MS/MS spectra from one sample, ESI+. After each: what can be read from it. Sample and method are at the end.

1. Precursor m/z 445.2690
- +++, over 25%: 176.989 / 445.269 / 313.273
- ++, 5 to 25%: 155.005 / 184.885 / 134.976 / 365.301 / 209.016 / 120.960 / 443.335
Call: Precursor loses HPO3 to 365.301. The ion is C21H43NaO6P+. This scan alone may not settle the call. Retention 8.8 min.

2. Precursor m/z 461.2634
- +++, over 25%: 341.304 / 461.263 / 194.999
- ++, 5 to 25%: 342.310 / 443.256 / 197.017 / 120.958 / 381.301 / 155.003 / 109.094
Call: No confident formula. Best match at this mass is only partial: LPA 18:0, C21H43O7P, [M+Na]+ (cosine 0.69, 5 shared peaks). Retention 9.0 min.

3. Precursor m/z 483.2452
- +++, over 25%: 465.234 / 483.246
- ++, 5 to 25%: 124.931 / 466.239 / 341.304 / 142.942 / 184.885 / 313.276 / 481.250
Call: Precursor loses H2O to 465.234. Formula candidates: C21H39O12+ 0.79. The first would be C21H38O12 as [M+H]+. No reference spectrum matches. Retention 9.0 min.

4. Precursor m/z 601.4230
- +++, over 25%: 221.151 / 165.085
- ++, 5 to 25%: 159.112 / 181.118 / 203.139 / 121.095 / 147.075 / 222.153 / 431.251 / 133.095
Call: Best ion formula, uncertain: C40H57O4+. This scan alone may not settle the call. Some main peaks are unassigned, so the spectrum may be mixed. Retention 9.1 min.

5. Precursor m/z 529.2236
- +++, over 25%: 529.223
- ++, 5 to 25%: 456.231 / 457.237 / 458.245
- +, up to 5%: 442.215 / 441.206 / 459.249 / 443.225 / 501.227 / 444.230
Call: Precursor loses CO to 501.227, C3H2O3 to 443.225. No confident formula. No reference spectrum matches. Retention 9.2 min.

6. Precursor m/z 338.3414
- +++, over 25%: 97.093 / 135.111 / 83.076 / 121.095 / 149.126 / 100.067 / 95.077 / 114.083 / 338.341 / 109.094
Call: The ion is C22H44NO+. This scan alone may not settle the call. Some main peaks are unassigned, so the spectrum may be mixed. Retention 9.5 min.

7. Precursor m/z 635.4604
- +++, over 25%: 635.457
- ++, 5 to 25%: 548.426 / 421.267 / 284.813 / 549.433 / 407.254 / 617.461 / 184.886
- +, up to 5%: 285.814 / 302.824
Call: The ion is C34H64N2NaO7+. This scan alone may not settle the call. Retention 9.6 min.

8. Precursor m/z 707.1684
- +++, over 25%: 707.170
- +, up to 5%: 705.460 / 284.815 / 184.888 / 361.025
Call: Reads as siloxane background ion. This scan alone may not settle the call. (p = 0.92). Retention 9.7 min.

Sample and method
Sample origin: Kyphosus vaigiensis
Instrument: maXis
Preparation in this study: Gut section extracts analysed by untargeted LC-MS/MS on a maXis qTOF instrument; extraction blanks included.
Material: hindgut
Setting: farmed
Treatment: Sargassum diet
Data set: Kyphosid gut samples from Kona monodiet trials Feb 2020
Repository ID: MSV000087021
